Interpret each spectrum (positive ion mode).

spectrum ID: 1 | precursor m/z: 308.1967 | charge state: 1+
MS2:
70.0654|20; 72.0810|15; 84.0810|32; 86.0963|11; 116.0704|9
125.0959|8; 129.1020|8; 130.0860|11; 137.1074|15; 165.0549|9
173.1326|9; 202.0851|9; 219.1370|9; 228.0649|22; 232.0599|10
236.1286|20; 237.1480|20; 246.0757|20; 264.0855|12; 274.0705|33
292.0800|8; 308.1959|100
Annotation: Tentative composition C16H26N3O3+. Eluted at 53 s.
Assigned peaks: 70.0654 C4H8N+; 72.0810 C4H10N+; 84.0810 C5H10N+; 86.0963 C5H12N+; 116.0704 C5H10NO2+ (loss of C11H16N2O); 125.0959 C8H13O+ (loss of C8H13N3O2); 129.1020 C6H13N2O+ (loss of C10H13NO2); 130.0860 C6H12NO2+ (loss of C10H14N2O); 137.1074 C8H13N2+ (loss of C8H13NO3); 165.0549 C9H9O3+ (loss of C7H17N3); 173.1326 C13H17+ (loss of C3H9N3O3); 219.1370 C14H19O2+ (loss of C2H7N3O); 236.1286 C13H18NO3+ (loss of C3H8N2); 237.1480 C14H21O3+ (loss of C2H5N3); 308.1959 C16H26N3O3+ precursor

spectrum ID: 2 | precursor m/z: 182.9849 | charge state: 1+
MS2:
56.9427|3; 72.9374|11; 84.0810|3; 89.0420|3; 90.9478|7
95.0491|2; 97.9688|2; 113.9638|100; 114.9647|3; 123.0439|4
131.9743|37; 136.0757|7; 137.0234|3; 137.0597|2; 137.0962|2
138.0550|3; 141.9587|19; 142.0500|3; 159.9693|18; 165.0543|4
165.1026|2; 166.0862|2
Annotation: Likely inorganic or metal-containing ion. Eluted at 54 s.

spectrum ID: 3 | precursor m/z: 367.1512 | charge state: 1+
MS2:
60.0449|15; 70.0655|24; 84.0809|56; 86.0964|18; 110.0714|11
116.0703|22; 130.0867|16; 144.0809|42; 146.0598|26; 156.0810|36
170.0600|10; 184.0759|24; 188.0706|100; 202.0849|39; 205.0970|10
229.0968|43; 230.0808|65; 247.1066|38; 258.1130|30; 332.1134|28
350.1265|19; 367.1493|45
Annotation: [M+H]+ of C17H22N2O7; best candidate, uncertain: Tryptophan 2-C-mannoside, NC(Cc1c(C2OC(CO)C(O)C(O)C2O)[nH]c2ccccc12)C(=O)O. Eluted at 55 s.
Structure candidates for C17H22N2O7 [M+H]+, most likely first: Tryptophan 2-C-mannoside, NC(Cc1c(C2OC(CO)C(O)C(O)C2O)[nH]c2ccccc12)C(=O)O, p=52%; 1-beta-D-Glucopyranosyl-L-tryptophan, NC(Cc1cn(C2OC(CO)C(O)C(O)C2O)c2ccccc12)C(=O)O, p=12%; O=C(O)C1Cc2c([nH]c3ccccc23)C(C(O)C(O)C(O)C(O)CO)N1, p=7%; NC(Cc1c[nH]c2ccccc12)C(=O)OC1C(O)OC(CO)C(O)C1O, p=3%; something else, p=26%
Assigned peaks: 60.0449 C2H6NO+; 70.0655 C4H8N+; 84.0809 C5H10N+; 86.0964 C5H12N+; 116.0703 C5H10NO2+; 130.0867 C6H12NO2+; 144.0809 C10H10N+; 146.0598 C9H8NO+; 156.0810 C11H10N+; 170.0600 C11H8NO+ (loss of C6H15NO6); 184.0759 C12H10NO+ (loss of C5H13NO6); 188.0706 C11H10NO2+ (loss of C6H13NO5); 202.0849 C12H12NO2+ (loss of C5H11NO5); 205.0970 C11H13N2O2+ (loss of C6H10O5); 229.0968 C13H13N2O2+ (loss of C4H10O5); 230.0808 C13H12NO3+ (loss of C4H11NO4); 247.1066 C13H15N2O3+ (loss of C4H8O4); 258.1130 C15H16NO3+ (loss of C2H7NO4); 332.1134 C17H18NO6+ (loss of H2O + NH3); 367.1493 C17H23N2O7+ precursor

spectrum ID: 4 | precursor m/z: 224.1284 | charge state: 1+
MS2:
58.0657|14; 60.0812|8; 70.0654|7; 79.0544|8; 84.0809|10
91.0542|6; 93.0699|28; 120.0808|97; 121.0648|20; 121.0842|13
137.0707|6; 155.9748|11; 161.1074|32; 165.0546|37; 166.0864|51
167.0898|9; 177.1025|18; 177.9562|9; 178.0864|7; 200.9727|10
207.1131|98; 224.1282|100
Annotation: Ion formula C12H18NO3+; adduct and structure open. This scan alone may not settle the call. Eluted at 57 s.
Assigned peaks: 58.0657 C3H8N+ (loss of C9H10O3); 60.0812 C3H10N+ (loss of C9H8O3); 70.0654 C4H8N+ (loss of C8H10O3); 79.0544 C6H7+ (loss of C6H11NO3); 84.0809 C5H10N+ (loss of C7H8O3); 91.0542 C7H7+ (loss of C5H11NO3); 93.0699 C7H9+ (loss of C5H9NO3); 120.0808 C8H10N+ (loss of C4H8O3); 121.0648 C8H9O+ (loss of C4H9NO2); 165.0546 C9H9O3+ (loss of C3H9N); 166.0864 C9H12NO2+ (loss of C3H6O); 178.0864 C10H12NO2+ (loss of C2H6O); 224.1282 C12H18NO3+ precursor

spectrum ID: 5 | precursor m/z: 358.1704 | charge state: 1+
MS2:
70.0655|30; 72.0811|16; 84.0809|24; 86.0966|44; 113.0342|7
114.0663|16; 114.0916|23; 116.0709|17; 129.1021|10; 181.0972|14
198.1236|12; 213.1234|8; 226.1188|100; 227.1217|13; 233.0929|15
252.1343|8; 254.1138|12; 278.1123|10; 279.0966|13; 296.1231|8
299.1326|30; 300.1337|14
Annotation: Low-mass fragments fit 116.0709 C5H10NO2+, 113.0342 C4H5N2O2+, 86.0966 C5H12N+, 84.0809 C5H10N+, 72.0811 C4H10N+, 70.0655 C4H8N+. Eluted at 59 s.

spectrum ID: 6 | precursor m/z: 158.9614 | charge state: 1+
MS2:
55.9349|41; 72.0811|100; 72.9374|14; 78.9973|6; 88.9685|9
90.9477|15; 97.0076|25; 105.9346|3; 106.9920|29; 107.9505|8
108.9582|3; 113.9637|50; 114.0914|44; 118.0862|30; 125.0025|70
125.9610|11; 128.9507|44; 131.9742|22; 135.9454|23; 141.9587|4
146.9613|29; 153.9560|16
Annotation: Likely inorganic or metal-containing ion. Eluted at 62 s.

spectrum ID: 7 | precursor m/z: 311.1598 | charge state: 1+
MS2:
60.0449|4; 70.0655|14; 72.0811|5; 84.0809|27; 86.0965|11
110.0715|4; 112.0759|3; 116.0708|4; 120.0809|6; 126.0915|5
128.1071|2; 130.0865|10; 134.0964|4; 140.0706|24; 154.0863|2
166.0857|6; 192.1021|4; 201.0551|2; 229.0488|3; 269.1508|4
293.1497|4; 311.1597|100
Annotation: Tentative composition C15H23N2O5+. Eluted at 62 s.
Assigned peaks: 60.0449 C2H6NO+; 70.0655 C4H8N+; 72.0811 C4H10N+; 84.0809 C5H10N+; 86.0965 C5H12N+; 112.0759 C6H10NO+ (loss of C9H13NO4); 116.0708 C5H10NO2+ (loss of C10H13NO3); 120.0809 C8H10N+ (loss of C7H13NO5); 126.0915 C7H12NO+ (loss of C8H11NO4); 128.1071 C7H14NO+ (loss of C8H9NO4); 130.0865 C6H12NO2+ (loss of C9H11NO3); 134.0964 C9H12N+ (loss of C6H11NO5); 140.0706 C7H10NO2+ (loss of C8H13NO3); 154.0863 C8H12NO2+ (loss of C7H11NO3); 166.0857 C9H12NO2+ (loss of C6H11NO3); 192.1021 C11H14NO2+ (loss of C4H9NO3); 201.0551 C12H9O3+ (loss of C3H14N2O2); 269.1508 C13H21N2O4+ (loss of C2H2O); 293.1497 C15H21N2O4+ (loss of H2O); 311.1597 C15H23N2O5+ precursor

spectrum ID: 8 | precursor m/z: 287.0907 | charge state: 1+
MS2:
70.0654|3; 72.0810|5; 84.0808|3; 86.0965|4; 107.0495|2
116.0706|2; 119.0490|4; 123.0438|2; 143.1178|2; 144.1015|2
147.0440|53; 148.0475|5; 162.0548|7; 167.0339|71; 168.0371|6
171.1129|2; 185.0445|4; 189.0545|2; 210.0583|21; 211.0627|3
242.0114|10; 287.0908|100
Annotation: Likely Sakuranetin, COc1cc(O)c2c(c1)OC(c1ccc(O)cc1)CC2=O or a close isomer (C16H14O5, [M+H]+). Eluted at 67 s.
Structure candidates for C16H14O5 [M+H]+, most likely first: Sakuranetin, COc1cc(O)c2c(c1)OC(c1ccc(O)cc1)CC2=O, p=27%; Poriol, Cc1c(O)cc2c(c1O)C(=O)CC(c1ccc(O)cc1)O2, p=8%; 5,7,4'-trihydroxy-8-methylflavanone, Cc1c(O)cc(O)c2c1OC(c1ccc(O)cc1)CC2=O, p=4%; something else, p=61%
Assigned peaks: 119.0490 C8H7O+ (loss of C8H8O4); 147.0440 C9H7O2+ (loss of C7H8O3); 167.0339 C8H7O4+ (loss of C8H8O); 185.0445 C8H9O5+ (loss of C8H6); 287.0908 C16H15O5+ precursor

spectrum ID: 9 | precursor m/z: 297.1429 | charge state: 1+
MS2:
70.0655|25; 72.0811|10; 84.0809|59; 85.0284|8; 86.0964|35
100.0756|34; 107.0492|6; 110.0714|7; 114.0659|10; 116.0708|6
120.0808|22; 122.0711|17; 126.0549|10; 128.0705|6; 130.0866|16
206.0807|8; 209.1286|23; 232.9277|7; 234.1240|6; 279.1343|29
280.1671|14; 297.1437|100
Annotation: Tentative composition C14H21N2O5+. This scan alone may not settle the call. Eluted at 72 s.
Assigned peaks: 70.0655 C4H8N+; 72.0811 C4H10N+; 84.0809 C5H10N+; 85.0284 C4H5O2+; 86.0964 C5H12N+; 100.0756 C5H10NO+ (loss of C9H11NO4); 107.0492 C7H7O+ (loss of C7H14N2O4); 116.0708 C5H10NO2+ (loss of C9H11NO3); 120.0808 C8H10N+ (loss of C6H11NO5); 126.0549 C6H8NO2+ (loss of C8H13NO3); 128.0705 C6H10NO2+ (loss of C8H11NO3); 130.0866 C6H12NO2+ (loss of C8H9NO3); 206.0807 C11H12NO3+ (loss of C3H9NO2); 209.1286 C11H17N2O2+ (loss of C3H4O3); 279.1343 C14H19N2O4+ (loss of H2O); 297.1437 C14H21N2O5+ precursor

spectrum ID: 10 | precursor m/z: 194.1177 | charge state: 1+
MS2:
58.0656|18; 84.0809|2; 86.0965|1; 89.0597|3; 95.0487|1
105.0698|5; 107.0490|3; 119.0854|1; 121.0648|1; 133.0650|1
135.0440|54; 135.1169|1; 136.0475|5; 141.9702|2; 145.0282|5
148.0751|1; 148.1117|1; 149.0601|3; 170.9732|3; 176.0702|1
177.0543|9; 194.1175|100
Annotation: [M]+ of C11H16NO2; best candidate, uncertain: (4-carboxyphenyl)methyl-trimethylazanium, C[N+](C)(C)Cc1ccc(C(=O)O)cc1. Eluted at 72 s.
Structure candidates for C11H16NO2 [M]+, most likely first: (4-carboxyphenyl)methyl-trimethylazanium, C[N+](C)(C)Cc1ccc(C(=O)O)cc1, p=53%; (3-carboxyphenyl)methyl-trimethylazanium, C[N+](C)(C)Cc1cccc(C(=O)O)c1, p=6%; something else, p=41%
Assigned peaks: 58.0656 C3H8N+ (loss of C8H8O2); 105.0698 C8H9+ (loss of C3H7NO2); 107.0490 C7H7O+ (loss of C4H9NO); 135.0440 C8H7O2+ (loss of C3H9N); 149.0601 C9H9O2+ (loss of C2H7N); 194.1175 C11H16NO2+ precursor

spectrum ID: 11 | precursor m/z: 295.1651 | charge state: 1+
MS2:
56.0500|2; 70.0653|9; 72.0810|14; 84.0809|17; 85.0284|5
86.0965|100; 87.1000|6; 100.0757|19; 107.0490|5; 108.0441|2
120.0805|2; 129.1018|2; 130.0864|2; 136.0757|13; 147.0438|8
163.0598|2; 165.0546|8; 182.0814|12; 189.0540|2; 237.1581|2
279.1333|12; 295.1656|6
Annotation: Likely H-Leu-Tyr-OH, CC(C)CC(N)C(=O)NC(Cc1ccc(O)cc1)C(=O)O or a close isomer (C15H22N2O4, [M+H]+). Class: Carboxylic acids and derivatives. Eluted at 73 s.
Structure candidates for C15H22N2O4 [M+H]+, most likely first: H-Leu-Tyr-OH, CC(C)CC(N)C(=O)NC(Cc1ccc(O)cc1)C(=O)O, p=31%; Ile-Tyr, CCC(C)C(N)C(=O)NC(Cc1ccc(O)cc1)C(=O)O, p=9%; something else, p=60%
Assigned peaks: 70.0653 C4H8N+; 72.0810 C4H10N+; 84.0809 C5H10N+; 85.0284 C4H5O2+; 86.0965 C5H12N+; 100.0757 C5H10NO+ (loss of C10H13NO3); 107.0490 C7H7O+ (loss of C8H16N2O3); 136.0757 C8H10NO+ (loss of C7H13NO3); 147.0438 C9H7O2+ (loss of C6H16N2O2); 165.0546 C9H9O3+ (loss of C6H14N2O); 182.0814 C9H12NO3+ (loss of C6H11NO); 279.1333 C14H19N2O4+ (loss of CH4); 295.1656 C15H23N2O4+ precursor

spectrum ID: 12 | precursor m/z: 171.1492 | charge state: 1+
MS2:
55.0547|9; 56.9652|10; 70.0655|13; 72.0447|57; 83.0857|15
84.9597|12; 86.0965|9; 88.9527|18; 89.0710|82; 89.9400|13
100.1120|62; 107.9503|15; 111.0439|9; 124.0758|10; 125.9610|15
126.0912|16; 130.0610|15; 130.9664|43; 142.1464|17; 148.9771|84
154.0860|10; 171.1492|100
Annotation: C9H19N2O+; most likely C9H18N2O as [M+H]+. No structure assigned. Eluted at 75 s.
Assigned peaks: 55.0547 C4H7+ (loss of C5H12N2O); 70.0655 C4H8N+ (loss of C5H11NO); 72.0447 C3H6NO+ (loss of C6H13N); 83.0857 C6H11+ (loss of C3H8N2O); 86.0965 C5H12N+ (loss of C4H7NO); 89.0710 C3H9N2O+ (loss of C6H10); 100.1120 C6H14N+ (loss of C3H5NO); 126.0912 C7H12NO+ (loss of C2H7N); 171.1492 C9H19N2O+ precursor

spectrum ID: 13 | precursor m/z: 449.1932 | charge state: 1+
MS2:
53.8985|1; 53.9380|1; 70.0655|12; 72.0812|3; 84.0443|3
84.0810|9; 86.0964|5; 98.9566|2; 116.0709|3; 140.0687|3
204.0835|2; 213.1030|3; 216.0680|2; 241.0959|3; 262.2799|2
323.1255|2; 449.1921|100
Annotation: Ranked ion formulas (unconfirmed): C23H33N2O3S2+ (81% of fragment height). Low-mass fragments fit 116.0709 C5H10NO2+, 86.0964 C5H12N+, 84.0810 C5H10N+, 84.0443 C4H6NO+, 72.0812 C4H10N+, 70.0655 C4H8N+. Eluted at 75 s.

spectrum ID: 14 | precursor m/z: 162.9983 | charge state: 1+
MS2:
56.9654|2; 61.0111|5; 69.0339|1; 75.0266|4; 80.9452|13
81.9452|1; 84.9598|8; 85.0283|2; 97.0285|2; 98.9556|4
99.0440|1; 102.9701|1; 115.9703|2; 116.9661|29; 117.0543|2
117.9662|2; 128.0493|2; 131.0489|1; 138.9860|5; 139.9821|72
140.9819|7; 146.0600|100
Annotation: Likely inorganic or metal-containing ion. This scan alone may not settle the call. Eluted at 76 s.

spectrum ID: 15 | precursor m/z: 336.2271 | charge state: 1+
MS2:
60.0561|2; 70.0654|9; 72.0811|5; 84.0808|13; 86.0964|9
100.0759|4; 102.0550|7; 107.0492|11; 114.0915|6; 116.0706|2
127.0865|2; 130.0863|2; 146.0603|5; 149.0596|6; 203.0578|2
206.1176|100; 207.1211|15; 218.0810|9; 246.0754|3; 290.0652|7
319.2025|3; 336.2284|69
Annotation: C18H30N3O3+; most likely C18H29N3O3 as [M+H]+. No structure assigned. Eluted at 78 s.
Structure candidates for C18H29N3O3 [M+H]+, most likely first: CC(=O)NCCCCNCCCNC(=O)CCc1ccc(O)cc1 (in silico), p=15%; CC(=O)NCCCNCCCCNC(=O)CCc1ccc(O)cc1 (in silico), p=3%; something else, p=82%
Assigned peaks: 70.0654 C4H8N+; 72.0811 C4H10N+; 84.0808 C5H10N+; 86.0964 C5H12N+; 100.0759 C5H10NO+; 102.0550 C4H8NO2+; 107.0492 C7H7O+; 114.0915 C6H12NO+; 146.0603 C9H8NO+ (loss of C9H22N2O2); 149.0596 C9H9O2+ (loss of C9H21N3O); 206.1176 C12H16NO2+ (loss of C6H14N2O); 336.2284 C18H30N3O3+ precursor

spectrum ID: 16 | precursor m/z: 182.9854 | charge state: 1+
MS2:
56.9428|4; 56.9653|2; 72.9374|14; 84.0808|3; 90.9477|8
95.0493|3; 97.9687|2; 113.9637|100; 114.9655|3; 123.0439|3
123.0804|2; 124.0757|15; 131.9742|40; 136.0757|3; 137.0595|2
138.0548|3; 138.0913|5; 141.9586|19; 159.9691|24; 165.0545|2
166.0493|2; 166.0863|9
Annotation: Likely inorganic or metal-containing ion. Eluted at 84 s.

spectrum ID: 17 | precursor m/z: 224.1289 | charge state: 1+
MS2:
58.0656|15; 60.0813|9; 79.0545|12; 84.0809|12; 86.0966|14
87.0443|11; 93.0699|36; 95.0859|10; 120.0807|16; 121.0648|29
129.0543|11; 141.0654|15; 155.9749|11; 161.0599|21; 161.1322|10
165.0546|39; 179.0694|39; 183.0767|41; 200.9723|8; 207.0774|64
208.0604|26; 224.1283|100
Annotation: Tentative composition C12H18NO3+. Eluted at 86 s.
Assigned peaks: 58.0656 C3H8N+ (loss of C9H10O3); 60.0813 C3H10N+ (loss of C9H8O3); 79.0545 C6H7+ (loss of C6H11NO3); 84.0809 C5H10N+ (loss of C7H8O3); 86.0966 C5H12N+ (loss of C7H6O3); 87.0443 C4H7O2+ (loss of C8H11NO); 93.0699 C7H9+ (loss of C5H9NO3); 95.0859 C7H11+ (loss of C5H7NO3); 120.0807 C8H10N+ (loss of C4H8O3); 121.0648 C8H9O+ (loss of C4H9NO2); 129.0543 C6H9O3+ (loss of C6H9N); 161.0599 C10H9O2+ (loss of C2H9NO); 165.0546 C9H9O3+ (loss of C3H9N); 179.0694 C10H11O3+ (loss of C2H7N); 224.1283 C12H18NO3+ precursor

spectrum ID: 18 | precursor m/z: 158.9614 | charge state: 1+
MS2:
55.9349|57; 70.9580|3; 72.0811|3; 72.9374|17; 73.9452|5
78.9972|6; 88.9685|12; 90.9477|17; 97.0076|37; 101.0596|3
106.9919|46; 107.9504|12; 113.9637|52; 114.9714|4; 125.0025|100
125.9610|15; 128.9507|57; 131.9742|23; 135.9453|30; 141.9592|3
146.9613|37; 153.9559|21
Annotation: Likely inorganic or metal-containing ion. Eluted at 86 s.

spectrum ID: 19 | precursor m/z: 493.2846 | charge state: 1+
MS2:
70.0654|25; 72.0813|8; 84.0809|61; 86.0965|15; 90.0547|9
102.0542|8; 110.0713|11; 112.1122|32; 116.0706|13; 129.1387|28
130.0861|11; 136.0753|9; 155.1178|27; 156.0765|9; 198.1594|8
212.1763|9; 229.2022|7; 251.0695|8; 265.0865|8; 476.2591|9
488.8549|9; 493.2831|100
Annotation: Tentatively O=C1C2c3cc(ccc3OC2c2ccc(O)cc2)C2CC(O)=NCCCN1CCCCNCCCN2 or a related isomer (C28H36N4O4, [M+H]+). Eluted at 87 s.
Structure candidates for C28H36N4O4 [M+H]+, most likely first: O=C1C2c3cc(ccc3OC2c2ccc(O)cc2)C2CC(O)=NCCCN1CCCCNCCCN2, p=41%; O=C1CC2NCCCNCCCCN(CCCN1)C(=O)C=Cc1ccc(O)c(c1)Oc1ccc2cc1, p=9%; O=C1CC2NCCCNCCCCN(CCCN1)C(=O)C1c3c(cccc32)OC1c1ccc(O)cc1, p=6%; something else, p=44%
Assigned peaks: 70.0654 C4H8N+; 72.0813 C4H10N+; 84.0809 C5H10N+; 86.0965 C5H12N+; 90.0547 C3H8NO2+; 102.0542 C4H8NO2+; 110.0713 C5H8N3+; 112.1122 C7H14N+; 116.0706 C5H10NO2+; 129.1387 C7H17N2+; 130.0861 C6H12NO2+; 136.0753 C8H10NO+; 155.1178 C8H15N2O+; 156.0765 C6H10N3O2+; 198.1594 C10H20N3O+; 212.1763 C11H22N3O+; 229.2022 C11H25N4O+; 251.0695 C16H11O3+; 265.0865 C17H13O3+; 493.2831 C28H37N4O4+ precursor

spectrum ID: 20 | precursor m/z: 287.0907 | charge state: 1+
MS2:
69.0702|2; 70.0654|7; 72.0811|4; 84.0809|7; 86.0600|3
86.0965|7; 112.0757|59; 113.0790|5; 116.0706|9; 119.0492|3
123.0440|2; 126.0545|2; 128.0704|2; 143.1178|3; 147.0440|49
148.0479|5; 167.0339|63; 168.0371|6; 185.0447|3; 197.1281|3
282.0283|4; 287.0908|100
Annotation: Low-mass fragments fit 116.0706 C5H10NO2+, 86.0965 C5H12N+, 84.0809 C5H10N+, 72.0811 C4H10N+, 70.0654 C4H8N+. Eluted at 88 s.

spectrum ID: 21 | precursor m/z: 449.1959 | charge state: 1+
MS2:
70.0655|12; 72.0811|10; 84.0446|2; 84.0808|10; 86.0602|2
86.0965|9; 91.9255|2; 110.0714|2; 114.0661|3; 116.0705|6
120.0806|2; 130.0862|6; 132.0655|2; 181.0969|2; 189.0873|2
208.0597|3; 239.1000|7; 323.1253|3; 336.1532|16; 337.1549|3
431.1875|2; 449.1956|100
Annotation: Ranked ion formulas (unconfirmed): C19H33N2O8S+ (92% of fragment height). Precursor loses H2O to 431.1875. Low-mass fragments fit 132.0655 C5H10NO3+, 120.0806 C8H10N+, 116.0705 C5H10NO2+, 86.0965 C5H12N+, 86.0602 C4H8NO+, 84.0808 C5H10N+, 84.0446 C4H6NO+, 72.0811 C4H10N+, 70.0655 C4H8N+. Eluted at 91 s.

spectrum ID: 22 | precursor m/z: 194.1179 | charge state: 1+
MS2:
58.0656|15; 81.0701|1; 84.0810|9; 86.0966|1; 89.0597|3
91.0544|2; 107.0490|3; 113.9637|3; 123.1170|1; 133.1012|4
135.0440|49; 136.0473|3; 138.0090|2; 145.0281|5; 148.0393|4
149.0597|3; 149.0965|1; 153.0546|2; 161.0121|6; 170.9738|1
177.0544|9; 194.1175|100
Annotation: C11H16NO2+; most likely C11H15NO2 as [M+H]+. No structure assigned. Eluted at 96 s.
Assigned peaks: 58.0656 C3H8N+ (loss of C8H8O2); 84.0810 C5H10N+ (loss of C6H6O2); 91.0544 C7H7+ (loss of C4H9NO2); 107.0490 C7H7O+ (loss of C4H9NO); 135.0440 C8H7O2+ (loss of C3H9N); 149.0597 C9H9O2+ (loss of C2H7N); 194.1175 C11H16NO2+ precursor

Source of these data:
Organism: Mus musculus
Acquired on: Q Exactive
Study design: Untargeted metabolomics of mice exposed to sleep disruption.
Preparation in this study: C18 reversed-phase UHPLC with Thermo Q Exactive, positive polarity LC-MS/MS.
Treatment: sleep disruption (group not specified)
Strain: C57BL/6N
Method: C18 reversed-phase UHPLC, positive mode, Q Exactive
Dataset: ONR MouseStudy
Repository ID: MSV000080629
